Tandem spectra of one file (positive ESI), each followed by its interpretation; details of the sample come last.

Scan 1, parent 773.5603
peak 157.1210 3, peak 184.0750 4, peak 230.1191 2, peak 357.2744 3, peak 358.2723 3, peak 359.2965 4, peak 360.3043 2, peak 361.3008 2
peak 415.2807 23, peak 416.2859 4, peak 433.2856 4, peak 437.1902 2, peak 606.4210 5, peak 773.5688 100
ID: Tentative composition C48H78NaO6+. This ion alone may not settle the call. Retention 13.3 min.
Peak assignments: 773.5688 C48H78NaO6+ precursor; 606.4210 C37H59NaO5+•; 437.1902 C24H30NaO6+; 357.2744 C22H38NaO2+; 157.1210 C9H17O2+

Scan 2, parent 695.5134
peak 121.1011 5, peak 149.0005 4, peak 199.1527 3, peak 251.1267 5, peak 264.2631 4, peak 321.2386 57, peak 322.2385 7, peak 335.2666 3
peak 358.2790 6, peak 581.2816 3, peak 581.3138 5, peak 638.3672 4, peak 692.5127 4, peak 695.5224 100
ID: [M+Na]+ of C42H72O6; a weak lead is CCCCCCCCC=CCCCCCCCC(=O)OC1CCC2(C)C(C1)CC(O)C1C2CC(O)C2(C)C(C(C)CCC(=O)O)CCC12 or something close to it. This ion alone may not settle the call. Retention 13.4 min.
Peak assignments: 695.5224 C42H72NaO6+ precursor; 321.2386 C18H34NaO3+; 251.1267 C14H19O4+; 121.1011 C9H13+

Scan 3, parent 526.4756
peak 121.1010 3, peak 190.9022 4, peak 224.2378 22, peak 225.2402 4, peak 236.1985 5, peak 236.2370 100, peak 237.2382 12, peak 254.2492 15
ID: Tentative composition C32H64NO4+. Retention 13.4 min.
Peak assignments: 236.2370 C16H30N+

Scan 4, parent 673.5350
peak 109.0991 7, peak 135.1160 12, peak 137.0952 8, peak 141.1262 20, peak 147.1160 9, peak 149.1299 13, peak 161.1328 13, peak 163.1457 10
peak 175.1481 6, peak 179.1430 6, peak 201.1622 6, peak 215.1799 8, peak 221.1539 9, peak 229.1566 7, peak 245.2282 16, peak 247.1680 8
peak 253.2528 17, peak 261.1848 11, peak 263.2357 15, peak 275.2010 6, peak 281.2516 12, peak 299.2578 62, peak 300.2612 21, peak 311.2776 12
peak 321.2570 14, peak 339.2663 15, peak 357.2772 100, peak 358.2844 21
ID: [M+H]+ of C42H72O6; a weak lead is CCCCCCCCC=CCCCCCCCC(=O)OC1CCC2(C)C(C1)CC(O)C1C2CC(O)C2(C)C(C(C)CCC(=O)O)CCC12 or something close to it. Retention 13.4 min.
Peak assignments: 358.2844 C24H38O2+•; 357.2772 C24H37O2+; 339.2663 C24H35O+; 321.2570 C24H33+; 299.2578 C18H35O3+; 263.2357 C18H31O+; 261.1848 C17H25O2+; 253.2528 C17H33O+; 247.1680 C16H23O2+; 229.1566 C16H21O+; 201.1622 C15H21+; 179.1430 C12H19O+; 175.1481 C13H19+; 147.1160 C11H15+; 141.1262 C9H17O+; 137.0952 C9H13O+; 135.1160 C10H15+

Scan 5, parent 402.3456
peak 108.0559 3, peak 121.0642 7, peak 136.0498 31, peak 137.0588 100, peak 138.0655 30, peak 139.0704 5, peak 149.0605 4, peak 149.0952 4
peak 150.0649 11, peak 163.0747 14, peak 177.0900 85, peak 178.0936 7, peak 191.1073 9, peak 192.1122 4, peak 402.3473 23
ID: Fragments with one fitting formula: 138.0655 C6H8N3O+, 121.0642 C8H9O+. Formula: undetermined. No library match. Retention 13.7 min.

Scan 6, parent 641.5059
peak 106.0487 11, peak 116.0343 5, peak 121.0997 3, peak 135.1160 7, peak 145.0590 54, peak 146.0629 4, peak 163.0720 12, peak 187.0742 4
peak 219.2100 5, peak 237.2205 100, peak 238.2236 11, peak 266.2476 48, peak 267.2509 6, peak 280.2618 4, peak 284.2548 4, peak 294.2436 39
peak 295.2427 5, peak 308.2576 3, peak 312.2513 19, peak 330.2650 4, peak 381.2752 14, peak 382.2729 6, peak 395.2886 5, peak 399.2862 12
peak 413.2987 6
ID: Likely formula C36H68N2O7 ([M+H]+, ion C36H69N2O7+). Class: Carboxylic acids and derivatives. Retention 13.8 min.
Peak assignments: 413.2987 C22H41N2O5+; 395.2886 C22H39N2O4+; 312.2513 C18H34NO3+; 266.2476 C17H32NO+; 237.2205 C16H29O+; 219.2100 C16H27+; 135.1160 C10H15+; 116.0343 C4H6NO3+; 106.0487 C3H8NO3+
Chance of each structure for C36H68N2O7 [M+H]+: Topostin D (D640), CCCCCCCCCCCCCC(CC(=O)NCC(=O)NC(CO)C(=O)O)OC(=O)CCCCCCCCCCCC(C)C, p=21%; CC(C)CCCCCCCCCCCC(=O)OC(CCCCCCCCCCC(C)C)CC(=O)NCC(=O)NC(CO)C(=O)O, p=20%; NAGlySer 15:0/16:0, CCCCCCCCCCCCCCC(=O)OC(CCCCCCCC)CCCCCCC(=O)NCC(=O)NC(CO)C(=O)O, p=13%; something else, p=46%

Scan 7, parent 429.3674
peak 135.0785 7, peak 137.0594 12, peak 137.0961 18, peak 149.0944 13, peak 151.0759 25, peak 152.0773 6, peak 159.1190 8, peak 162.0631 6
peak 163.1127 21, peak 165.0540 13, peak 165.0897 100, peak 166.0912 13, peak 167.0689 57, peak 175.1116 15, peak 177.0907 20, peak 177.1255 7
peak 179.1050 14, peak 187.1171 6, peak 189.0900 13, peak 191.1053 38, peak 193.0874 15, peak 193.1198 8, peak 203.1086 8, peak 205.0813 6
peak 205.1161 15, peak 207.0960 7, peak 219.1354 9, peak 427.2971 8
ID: Fragments with one fitting formula: 137.0961 C9H13O+. Candidate ion formulas, none certain: C24H49N2O4+ (score 0.18, explains 63%). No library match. Retention 13.8 min.

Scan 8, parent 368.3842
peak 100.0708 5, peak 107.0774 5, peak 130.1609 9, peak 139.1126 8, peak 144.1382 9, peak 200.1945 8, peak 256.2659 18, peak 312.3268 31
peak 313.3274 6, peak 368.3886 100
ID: Tentative composition C24H50NO+. This scan alone may not settle the call. Retention 13.9 min.

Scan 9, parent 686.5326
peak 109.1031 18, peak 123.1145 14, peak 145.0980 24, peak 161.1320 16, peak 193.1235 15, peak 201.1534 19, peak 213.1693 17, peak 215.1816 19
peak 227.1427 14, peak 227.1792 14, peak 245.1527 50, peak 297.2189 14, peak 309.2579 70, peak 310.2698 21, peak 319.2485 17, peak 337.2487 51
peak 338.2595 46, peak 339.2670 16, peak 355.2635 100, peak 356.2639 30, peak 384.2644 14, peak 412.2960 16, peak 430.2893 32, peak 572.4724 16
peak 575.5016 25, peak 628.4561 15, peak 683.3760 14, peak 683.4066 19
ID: Tentative composition C42H72NO6+. Retention 13.9 min.
Peak assignments: 628.4561 C38H62NO6+; 575.5016 C37H67O4+; 412.2960 C27H40O3+•; 384.2644 C25H36O3+•; 355.2635 C24H35O2+; 339.2670 C24H35O+; 338.2595 C24H34O+•; 319.2485 C20H33NO2+•; 309.2579 C23H33+; 297.2189 C21H29O+; 245.1527 C16H21O2+; 227.1792 C17H23+; 227.1427 C16H19O+; 161.1320 C12H17+

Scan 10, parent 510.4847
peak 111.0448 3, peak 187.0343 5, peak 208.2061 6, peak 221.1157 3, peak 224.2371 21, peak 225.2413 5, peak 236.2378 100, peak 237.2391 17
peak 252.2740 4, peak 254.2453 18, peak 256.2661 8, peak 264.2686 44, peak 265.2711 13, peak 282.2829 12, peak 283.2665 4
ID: The ion is C32H64NO3+. This scan alone may not settle the call. Retention 14.0 min.

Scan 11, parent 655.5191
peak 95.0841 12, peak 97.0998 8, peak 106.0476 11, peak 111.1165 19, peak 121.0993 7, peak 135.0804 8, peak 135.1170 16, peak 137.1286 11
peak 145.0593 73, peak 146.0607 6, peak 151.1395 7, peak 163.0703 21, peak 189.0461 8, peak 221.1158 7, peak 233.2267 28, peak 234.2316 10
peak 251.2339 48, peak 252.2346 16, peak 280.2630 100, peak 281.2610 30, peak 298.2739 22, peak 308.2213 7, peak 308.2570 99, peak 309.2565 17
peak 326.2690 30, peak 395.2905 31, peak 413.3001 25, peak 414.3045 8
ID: [M+H]+ of C37H70N2O7; a weak lead is CC(C)CCCCCCCCCCCC(=O)OC(CCCCCCCCCCCC(C)C)CC(=O)NCC(=O)NC(CO)C(=O)O or something close to it. Class: Carboxylic acids and derivatives. Retention 14.1 min.
Peak assignments: 413.3001 C22H41N2O5+; 395.2905 C22H39N2O4+; 326.2690 C19H36NO3+; 309.2565 C23H33+; 308.2570 C19H34NO2+; 308.2213 C18H30NO3+; 298.2739 C18H36NO2+; 280.2630 C18H34NO+; 221.1158 C13H17O3+; 163.0703 C5H11N2O4+; 145.0593 C5H9N2O3+; 135.1170 C10H15+; 135.0804 C9H11O+; 111.1165 C8H15+; 97.0998 C7H13+
Chance of each structure for C37H70N2O7 [M+H]+: CC(C)CCCCCCCCCCCC(=O)OC(CCCCCCCCCCCC(C)C)CC(=O)NCC(=O)NC(CO)C(=O)O, p=49%; NAGlySer 15:0/17:0, CCCCCCCCCCCCCCC(=O)OC(CCCCCCCC)CCCCCCCC(=O)NCC(=O)NC(CO)C(=O)O, p=5%; something else, p=46%

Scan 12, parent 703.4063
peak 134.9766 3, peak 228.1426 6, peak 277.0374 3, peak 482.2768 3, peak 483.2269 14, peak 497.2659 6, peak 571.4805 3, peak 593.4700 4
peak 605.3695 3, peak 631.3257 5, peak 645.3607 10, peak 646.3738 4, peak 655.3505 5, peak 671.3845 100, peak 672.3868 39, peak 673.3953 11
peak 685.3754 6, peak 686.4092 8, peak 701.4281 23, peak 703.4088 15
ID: Losses from the precursor: CH2O to 673.3953, CH4O to 671.3845. Formula: undetermined. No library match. Retention 14.3 min.

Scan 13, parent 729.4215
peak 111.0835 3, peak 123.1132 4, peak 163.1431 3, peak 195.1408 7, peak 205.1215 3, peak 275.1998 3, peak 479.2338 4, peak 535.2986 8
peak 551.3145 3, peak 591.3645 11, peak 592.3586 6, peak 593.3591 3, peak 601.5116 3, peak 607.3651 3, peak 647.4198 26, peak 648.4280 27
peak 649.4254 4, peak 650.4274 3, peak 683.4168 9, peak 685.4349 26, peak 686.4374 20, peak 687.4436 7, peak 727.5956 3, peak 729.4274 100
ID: Losses from the precursor: CO2 to 685.4349, CH2O2 to 683.4168. Fragments with one fitting formula: 163.1431 C7H19N2O2+. Formula: undetermined. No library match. Retention 14.3 min.

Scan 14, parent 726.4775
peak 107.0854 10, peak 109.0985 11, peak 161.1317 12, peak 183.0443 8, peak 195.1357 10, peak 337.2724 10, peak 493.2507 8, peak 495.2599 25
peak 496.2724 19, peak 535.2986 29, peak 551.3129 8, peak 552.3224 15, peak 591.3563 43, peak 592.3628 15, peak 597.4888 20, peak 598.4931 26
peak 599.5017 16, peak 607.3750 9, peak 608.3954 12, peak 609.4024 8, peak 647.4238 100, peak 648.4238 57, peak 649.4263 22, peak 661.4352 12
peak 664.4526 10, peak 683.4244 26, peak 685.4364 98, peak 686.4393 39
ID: Fragments with one fitting formula: 161.1317 C12H17+, 107.0854 C8H11+. Formula: undetermined. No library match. Retention 14.3 min.

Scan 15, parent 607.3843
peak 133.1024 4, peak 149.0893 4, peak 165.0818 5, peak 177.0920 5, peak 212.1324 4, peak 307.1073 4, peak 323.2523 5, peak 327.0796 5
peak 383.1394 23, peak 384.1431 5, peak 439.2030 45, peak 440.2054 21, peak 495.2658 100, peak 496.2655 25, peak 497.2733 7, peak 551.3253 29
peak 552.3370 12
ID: Likely formula C38H55O4P ([M+H]+, ion C38H56O4P+). Retention 14.6 min.
Peak assignments: 551.3253 C34H48O4P+; 495.2658 C30H40O4P+; 439.2030 C26H32O4P+; 383.1394 C22H24O4P+; 307.1073 C16H20O4P+
Chance of each structure for C38H55O4P [M+H]+: CC(C)(C)c1ccc(OP(=O)(Oc2ccc(C(C)(C)C)cc2C(C)(C)C)Oc2ccc(C(C)(C)C)cc2C(C)(C)C)cc1 (in silico), p=20%; something else, p=80%

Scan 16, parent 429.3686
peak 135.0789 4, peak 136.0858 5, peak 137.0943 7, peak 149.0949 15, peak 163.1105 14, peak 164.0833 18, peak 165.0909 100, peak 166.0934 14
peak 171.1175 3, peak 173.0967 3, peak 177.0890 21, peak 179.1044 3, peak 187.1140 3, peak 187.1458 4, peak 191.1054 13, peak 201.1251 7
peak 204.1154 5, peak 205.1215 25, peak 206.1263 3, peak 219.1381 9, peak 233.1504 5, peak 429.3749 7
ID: Likely formula C29H48O2 ([M+H]+, ion C29H49O2+). Class: Prenol lipids. Retention 14.6 min.
Peak assignments: 429.3749 C29H49O2+ precursor; 219.1381 C14H19O2+; 205.1215 C13H17O2+; 191.1054 C12H15O2+; 165.0909 C10H13O2+; 164.0833 C10H12O2+•; 163.1105 C11H15O+; 149.0949 C10H13O+
Chance of each structure for C29H48O2 [M+H]+: C=C(C)CCCC(C)CCCC(C)CCCC1(C)CCc2c(C)c(O)c(C)c(C)c2O1, p=30%; C=C(C)C(CCC(C)CCCC(C)C)CCC1(C)CCc2c(C)c(O)c(C)c(C)c2O1, p=3%; something else, p=67%

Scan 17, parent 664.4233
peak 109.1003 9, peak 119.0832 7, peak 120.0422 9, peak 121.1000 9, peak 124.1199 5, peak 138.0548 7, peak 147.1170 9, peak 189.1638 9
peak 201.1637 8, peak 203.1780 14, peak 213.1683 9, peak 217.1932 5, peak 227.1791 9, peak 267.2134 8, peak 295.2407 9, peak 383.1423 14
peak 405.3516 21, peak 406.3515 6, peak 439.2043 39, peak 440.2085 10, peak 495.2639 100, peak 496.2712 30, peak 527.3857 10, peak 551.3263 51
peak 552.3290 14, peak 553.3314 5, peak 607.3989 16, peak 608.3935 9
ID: Fragments with one fitting formula: 147.1170 C11H15+, 138.0548 C7H8NO2+, 121.1000 C9H13+, 109.1003 C8H13+. Formula: undetermined. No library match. Retention 14.7 min.

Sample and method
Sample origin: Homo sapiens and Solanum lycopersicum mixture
Instrument: maXis
Preparation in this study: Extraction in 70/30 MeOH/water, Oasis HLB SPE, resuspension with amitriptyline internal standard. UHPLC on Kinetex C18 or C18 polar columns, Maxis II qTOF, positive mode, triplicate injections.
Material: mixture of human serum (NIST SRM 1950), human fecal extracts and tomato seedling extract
Serum percent: 50
Extract: 70/30 methanol/water, SPE Oasis HLB
Dataset: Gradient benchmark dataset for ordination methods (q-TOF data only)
